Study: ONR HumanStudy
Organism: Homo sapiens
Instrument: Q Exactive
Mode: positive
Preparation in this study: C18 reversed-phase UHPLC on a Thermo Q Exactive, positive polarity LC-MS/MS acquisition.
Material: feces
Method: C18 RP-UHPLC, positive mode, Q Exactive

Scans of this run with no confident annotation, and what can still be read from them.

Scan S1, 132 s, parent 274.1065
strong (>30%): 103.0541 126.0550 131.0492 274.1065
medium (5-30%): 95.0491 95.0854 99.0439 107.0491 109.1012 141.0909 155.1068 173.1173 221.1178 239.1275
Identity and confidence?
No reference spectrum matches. Candidate ion formulas, none certain: C15H16NO4+ 0.60. The first would be C15H15NO4 as [M+H]+. If C15H16NO4+: fragment formulas: 131.0492 C9H7O+, 126.0550 C6H8NO2+, 107.0491 C7H7O+, 103.0541 C8H7+, 99.0439 C5H7O2+, 95.0854 C7H11+, 95.0491 C6H7O+.

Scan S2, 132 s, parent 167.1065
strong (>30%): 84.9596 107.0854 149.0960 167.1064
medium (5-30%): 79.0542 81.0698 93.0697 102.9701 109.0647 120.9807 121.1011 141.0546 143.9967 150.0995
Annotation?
Composition C10H15O2+; not identified further.
Peak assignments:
  167.1064 = C10H15O2+ (precursor)
  149.0960 = C10H13O+
  109.0647 = C7H9O+
  107.0854 = C8H11+
  93.0697 = C7H9+
  81.0698 = C6H9+
  79.0542 = C6H7+

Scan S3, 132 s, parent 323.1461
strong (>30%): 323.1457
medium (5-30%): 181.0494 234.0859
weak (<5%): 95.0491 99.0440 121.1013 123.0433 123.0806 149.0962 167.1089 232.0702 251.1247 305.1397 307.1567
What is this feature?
Tentative composition C15H24NaO6+.
Peak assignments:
  323.1457 = C15H24NaO6+ (precursor)
  251.1247 = C12H20NaO4+
  234.0859 = C11H15NaO4+•
  181.0494 = C9H9O4+
  149.0962 = C10H13O+
  123.0433 = C7H7O2+
  99.0440 = C5H7O2+
  95.0491 = C6H7O+

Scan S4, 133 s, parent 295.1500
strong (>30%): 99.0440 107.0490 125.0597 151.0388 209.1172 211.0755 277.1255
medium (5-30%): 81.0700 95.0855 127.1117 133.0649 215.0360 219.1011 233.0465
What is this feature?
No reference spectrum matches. No confident formula. By mass alone: 95.0855 C7H11+, 81.0700 C6H9+.

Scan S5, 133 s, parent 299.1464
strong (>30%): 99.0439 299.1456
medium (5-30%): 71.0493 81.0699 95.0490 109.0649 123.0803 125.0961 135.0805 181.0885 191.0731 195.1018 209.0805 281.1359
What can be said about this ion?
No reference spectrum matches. Candidate ion formulas, none certain: C13H24NaO6+ 0.19. Losses from the precursor: H2O to 281.1359. By mass alone: 81.0699 C6H9+.

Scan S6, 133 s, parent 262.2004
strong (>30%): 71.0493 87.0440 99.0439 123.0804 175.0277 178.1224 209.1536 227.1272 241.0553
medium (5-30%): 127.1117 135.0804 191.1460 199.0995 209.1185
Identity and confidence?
Composition C13H28NO4+; not identified further. This scan alone may not settle the call.
Peak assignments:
  209.1536 = C13H21O2+
  178.1224 = C11H16NO+
  135.0804 = C9H11O+
  127.1117 = C8H15O+
  99.0439 = C5H7O2+
  87.0440 = C4H7O2+
  71.0493 = C4H7O+

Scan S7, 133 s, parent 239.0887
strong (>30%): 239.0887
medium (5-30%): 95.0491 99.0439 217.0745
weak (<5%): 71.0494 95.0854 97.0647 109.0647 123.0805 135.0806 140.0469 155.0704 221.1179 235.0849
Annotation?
Likely formula C10H16O5 ([M+Na]+, ion C10H16NaO5+).
Peak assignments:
  239.0887 = C10H16NaO5+ (precursor)
  155.0704 = C8H11O3+
  140.0469 = C7H8O3+•
  135.0806 = C9H11O+
  109.0647 = C7H9O+
  99.0439 = C5H7O2+
  97.0647 = C6H9O+
  95.0854 = C7H11+
  95.0491 = C6H7O+
  71.0494 = C4H7O+

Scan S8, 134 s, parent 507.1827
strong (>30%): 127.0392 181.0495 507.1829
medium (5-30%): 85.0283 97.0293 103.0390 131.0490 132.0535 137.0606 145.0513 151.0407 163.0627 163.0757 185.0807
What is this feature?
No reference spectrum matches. Candidate ion formulas, none certain: C20H31N2O13+ 0.11. By mass alone: 103.0390 C4H7O3+, 97.0293 C5H5O2+, 85.0283 C4H5O2+.

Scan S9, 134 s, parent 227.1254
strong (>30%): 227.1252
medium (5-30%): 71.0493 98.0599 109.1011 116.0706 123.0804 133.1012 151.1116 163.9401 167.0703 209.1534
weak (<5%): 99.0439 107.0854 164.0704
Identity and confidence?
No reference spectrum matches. No confident formula.

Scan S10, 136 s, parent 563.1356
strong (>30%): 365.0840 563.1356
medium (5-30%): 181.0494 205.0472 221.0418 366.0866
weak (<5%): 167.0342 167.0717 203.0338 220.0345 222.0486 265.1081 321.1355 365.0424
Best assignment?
Tentatively COc1cc(C(=O)OCC2OC(Oc3c(OC)cc(C(=O)O)cc3OC)C(O)C(O)C2O)cc(OC)c1O or a related isomer (C24H28O14, [M+Na]+). Class: Tannins.
Possible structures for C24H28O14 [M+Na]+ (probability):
  COc1cc(C(=O)OCC2OC(Oc3c(OC)cc(C(=O)O)cc3OC)C(O)C(O)C2O)cc(OC)c1O (59%)
  COc1cc(C(=O)OCC2OC(OC(=O)c3cc(OC)c(O)c(OC)c3)C(O)C(O)C2O)cc(OC)c1O (12%)
  not listed (29%)
Peak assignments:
  563.1356 = C24H28NaO14+ (precursor)
  221.0418 = C9H10NaO5+
  205.0472 = C9H10NaO4+
  203.0338 = C11H7O4+
  181.0494 = C9H9O4+
  167.0342 = C8H7O4+

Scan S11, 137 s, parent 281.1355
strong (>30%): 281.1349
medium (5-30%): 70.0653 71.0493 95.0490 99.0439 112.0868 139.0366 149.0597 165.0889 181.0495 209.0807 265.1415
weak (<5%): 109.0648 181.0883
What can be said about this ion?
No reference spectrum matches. No confident formula. By mass alone: 70.0653 C4H8N+.

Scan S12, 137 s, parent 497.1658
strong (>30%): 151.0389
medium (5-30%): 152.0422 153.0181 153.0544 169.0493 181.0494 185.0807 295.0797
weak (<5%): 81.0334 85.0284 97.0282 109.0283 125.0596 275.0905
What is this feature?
Tentatively COc1cc(C(=O)OCC2OC(Oc3cc(OC)c(OC)c(OC)c3)C(O)C(O)C2O)ccc1O or a related isomer (C23H28O12, [M+H]+). Class: Tannins.
Possible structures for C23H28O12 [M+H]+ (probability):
  COc1cc(C(=O)OCC2OC(Oc3cc(OC)c(OC)c(OC)c3)C(O)C(O)C2O)ccc1O (33%)
  not listed (67%)
Peak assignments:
  295.0797 = C14H15O7+
  185.0807 = C9H13O4+
  181.0494 = C9H9O4+
  169.0493 = C8H9O4+
  153.0544 = C8H9O3+
  153.0181 = C7H5O4+
  151.0389 = C8H7O3+
  125.0596 = C7H9O2+
  81.0334 = C5H5O+

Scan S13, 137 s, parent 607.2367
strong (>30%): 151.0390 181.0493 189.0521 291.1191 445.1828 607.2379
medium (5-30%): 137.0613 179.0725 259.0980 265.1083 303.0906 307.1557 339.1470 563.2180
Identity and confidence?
Likely formula C28H40O13 ([M+Na]+, ion C28H40NaO13+). This scan alone may not settle the call.
Possible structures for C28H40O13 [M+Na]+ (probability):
  COc1cc(CC(CO)C(CO)Cc2cc(OC)c(OC3OC(CO)C(O)C(O)C3O)c(OC)c2)cc(OC)c1O (19%)
  COc1cc(CC(CO)C(COC2OC(CO)C(O)C(O)C2O)Cc2cc(OC)c(O)c(OC)c2)cc(OC)c1O (6%)
  COCC(Cc1cc(OC)c(O)c(OC)c1)C(COC1OC(CO)C(O)C(O)C1O)Cc1cc(O)c(O)c(OC)c1 (6%)
  not listed (69%)
Peak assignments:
  607.2379 = C28H40NaO13+ (precursor)
  445.1828 = C22H30NaO8+
  307.1557 = C17H23O5+
  303.0906 = C9H19O11+
  291.1191 = C14H20NaO5+
  265.1083 = C14H17O5+
  259.0980 = C15H15O4+
  189.0521 = C9H10NaO3+
  181.0493 = C9H9O4+
  151.0390 = C8H7O3+

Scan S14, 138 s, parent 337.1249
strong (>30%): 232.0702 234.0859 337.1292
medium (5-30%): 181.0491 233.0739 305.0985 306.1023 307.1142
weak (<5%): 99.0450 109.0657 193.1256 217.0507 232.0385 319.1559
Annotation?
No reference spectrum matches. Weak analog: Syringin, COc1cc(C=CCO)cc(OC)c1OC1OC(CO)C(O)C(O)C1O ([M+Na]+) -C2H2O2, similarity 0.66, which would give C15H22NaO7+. No confident formula. Losses from the precursor: CH2O to 307.1142, CH4O to 305.0985.

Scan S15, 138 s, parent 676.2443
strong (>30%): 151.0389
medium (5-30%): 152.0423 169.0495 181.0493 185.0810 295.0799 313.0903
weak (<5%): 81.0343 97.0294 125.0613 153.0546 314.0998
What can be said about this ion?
Likely formula C29H38O17 ([M+NH4]+, ion C29H42NO17+). Class: Tannins.
Peak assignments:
  313.0903 = C14H17O8+
  295.0799 = C14H15O7+
  185.0810 = C9H13O4+
  181.0493 = C9H9O4+
  169.0495 = C8H9O4+
  153.0546 = C8H9O3+
  151.0389 = C8H7O3+

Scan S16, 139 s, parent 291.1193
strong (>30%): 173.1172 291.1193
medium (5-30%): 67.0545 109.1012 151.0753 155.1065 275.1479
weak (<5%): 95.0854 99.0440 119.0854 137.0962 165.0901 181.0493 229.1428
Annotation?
Tentative composition C14H20NaO5+. This ion alone may not settle the call.
Peak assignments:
  291.1193 = C14H20NaO5+ (precursor)
  181.0493 = C9H9O4+
  173.1172 = C9H17O3+
  165.0901 = C10H13O2+
  155.1065 = C9H15O2+
  151.0753 = C9H11O2+
  137.0962 = C9H13O+
  119.0854 = C9H11+
  109.1012 = C8H13+
  99.0440 = C5H7O2+
  95.0854 = C7H11+
  67.0545 = C5H7+

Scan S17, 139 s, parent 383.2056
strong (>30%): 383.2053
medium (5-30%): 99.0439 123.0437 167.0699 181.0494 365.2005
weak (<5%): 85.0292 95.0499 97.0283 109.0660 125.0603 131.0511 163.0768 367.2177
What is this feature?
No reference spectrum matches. No confident formula. By mass alone: 125.0603 C7H9O2+, 95.0499 C6H7O+, 85.0292 C4H5O2+.

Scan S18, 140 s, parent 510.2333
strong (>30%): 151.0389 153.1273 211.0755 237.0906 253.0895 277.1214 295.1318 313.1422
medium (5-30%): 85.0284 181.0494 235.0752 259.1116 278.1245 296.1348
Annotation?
Composition C25H36NO10+; not identified further.
Peak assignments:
  313.1422 = C19H21O4+
  277.1214 = C19H17O2+
  259.1116 = C19H15O+
  253.0895 = C19H11N+•
  237.0906 = C16H13O2+
  235.0752 = C16H11O2+
  211.0755 = C14H11O2+
  181.0494 = C9H9O4+
  153.1273 = C10H17O+
  151.0389 = C8H7O3+
  85.0284 = C4H5O2+

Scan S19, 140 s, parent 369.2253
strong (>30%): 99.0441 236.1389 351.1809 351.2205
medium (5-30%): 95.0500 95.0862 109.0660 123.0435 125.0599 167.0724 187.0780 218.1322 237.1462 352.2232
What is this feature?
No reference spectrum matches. No confident formula. By mass alone: 95.0862 C7H11+, 95.0500 C6H7O+.

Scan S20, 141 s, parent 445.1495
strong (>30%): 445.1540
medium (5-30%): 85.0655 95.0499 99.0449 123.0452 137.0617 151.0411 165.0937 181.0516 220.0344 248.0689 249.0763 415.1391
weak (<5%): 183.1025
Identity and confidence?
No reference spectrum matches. No confident formula. Losses from the precursor: CH2O to 415.1391. By mass alone: 99.0449 C5H7O2+, 95.0499 C6H7O+, 85.0655 C5H9O+.

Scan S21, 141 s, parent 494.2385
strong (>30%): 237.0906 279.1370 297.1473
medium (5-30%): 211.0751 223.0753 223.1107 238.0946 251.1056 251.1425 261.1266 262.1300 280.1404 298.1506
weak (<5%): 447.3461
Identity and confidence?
Composition C25H36NO9+; not identified further.
Peak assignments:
  297.1473 = C19H21O3+
  261.1266 = C19H17O+
  251.1425 = C18H19O+
  251.1056 = C17H15O2+
  237.0906 = C16H13O2+
  223.1107 = C16H15O+
  223.0753 = C15H11O2+
  211.0751 = C14H11O2+

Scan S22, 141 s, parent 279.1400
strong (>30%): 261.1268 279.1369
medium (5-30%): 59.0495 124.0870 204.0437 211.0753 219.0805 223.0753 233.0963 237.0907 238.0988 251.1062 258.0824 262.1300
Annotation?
Tentative composition C19H19O2+.
Peak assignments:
  279.1369 = C19H19O2+ (precursor)
  261.1268 = C19H17O+
  251.1062 = C17H15O2+
  238.0988 = C16H14O2+•
  237.0907 = C16H13O2+
  233.0963 = C17H13O+
  223.0753 = C15H11O2+
  219.0805 = C16H11O+
  211.0753 = C14H11O2+
  59.0495 = C3H7O+

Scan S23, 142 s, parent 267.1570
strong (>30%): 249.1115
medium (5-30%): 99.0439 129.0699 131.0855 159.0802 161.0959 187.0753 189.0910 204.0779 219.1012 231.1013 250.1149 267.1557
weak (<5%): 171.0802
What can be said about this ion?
Tentative composition C13H24NaO4+. This ion alone may not settle the call. Some main peaks are unassigned, so the spectrum may be mixed.

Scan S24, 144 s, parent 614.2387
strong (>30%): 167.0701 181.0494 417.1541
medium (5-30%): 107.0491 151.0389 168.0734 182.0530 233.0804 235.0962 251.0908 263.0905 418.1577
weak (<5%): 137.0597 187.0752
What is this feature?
Tentative composition C28H40NO14+. This scan alone may not settle the call.
Peak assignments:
  417.1541 = C22H25O8+
  263.0905 = C14H15O5+
  251.0908 = C13H15O5+
  235.0962 = C13H15O4+
  233.0804 = C13H13O4+
  187.0752 = C12H11O2+
  181.0494 = C9H9O4+
  167.0701 = C9H11O3+
  151.0389 = C8H7O3+
  137.0597 = C8H9O2+
  107.0491 = C7H7O+

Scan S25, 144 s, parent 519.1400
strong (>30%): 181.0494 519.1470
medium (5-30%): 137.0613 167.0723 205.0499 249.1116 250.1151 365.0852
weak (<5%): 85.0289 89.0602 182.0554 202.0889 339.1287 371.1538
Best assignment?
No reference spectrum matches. No confident formula. By mass alone: 89.0602 C4H9O2+, 85.0289 C4H5O2+.

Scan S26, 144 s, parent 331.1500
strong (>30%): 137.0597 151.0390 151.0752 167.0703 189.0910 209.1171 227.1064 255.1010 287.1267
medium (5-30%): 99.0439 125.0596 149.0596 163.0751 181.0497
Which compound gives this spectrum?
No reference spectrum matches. No confident formula.

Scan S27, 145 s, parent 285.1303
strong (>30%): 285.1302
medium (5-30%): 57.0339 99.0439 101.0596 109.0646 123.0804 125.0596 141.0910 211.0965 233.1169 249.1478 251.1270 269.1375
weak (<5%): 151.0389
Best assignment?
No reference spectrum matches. Candidate ion formulas, none certain: C12H22NaO6+ 0.25. By mass alone: 57.0339 C3H5O+.

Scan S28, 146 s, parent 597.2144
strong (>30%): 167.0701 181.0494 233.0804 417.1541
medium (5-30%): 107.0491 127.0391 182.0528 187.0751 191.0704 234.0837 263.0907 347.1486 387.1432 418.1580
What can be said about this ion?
Tentatively COc1cc(C(=O)C2COC(c3cc(OC)c(OC4OC(CO)C(O)C(O)C4O)c(OC)c3)C2CO)cc(OC)c1O or a related isomer (C28H36O14, [M+H]+). Class: Lignan glycosides.
Peak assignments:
  417.1541 = C22H25O8+
  387.1432 = C21H23O7+
  347.1486 = C19H23O6+
  263.0907 = C14H15O5+
  233.0804 = C13H13O4+
  191.0704 = C11H11O3+
  187.0751 = C12H11O2+
  181.0494 = C9H9O4+
  167.0701 = C9H11O3+
  127.0391 = C6H7O3+
  107.0491 = C7H7O+

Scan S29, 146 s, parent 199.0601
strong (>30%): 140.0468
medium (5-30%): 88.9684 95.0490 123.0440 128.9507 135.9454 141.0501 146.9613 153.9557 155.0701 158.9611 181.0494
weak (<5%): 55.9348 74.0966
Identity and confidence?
Tentatively Syringic acid, COc1cc(C(=O)O)cc(OC)c1O or a related isomer (C9H10O5, [M+H]+). Class: Benzene and substituted derivatives.
Possible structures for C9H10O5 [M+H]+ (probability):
  Syringic acid, COc1cc(C(=O)O)cc(OC)c1O (42%)
  3-Hydroxy-4,5-dimethoxybenzoic acid, COc1cc(C(=O)O)cc(O)c1OC (18%)
  not listed (40%)
Peak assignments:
  181.0494 = C9H9O4+
  155.0701 = C8H11O3+
  140.0468 = C7H8O3+•
  123.0440 = C7H7O2+
  95.0490 = C6H7O+
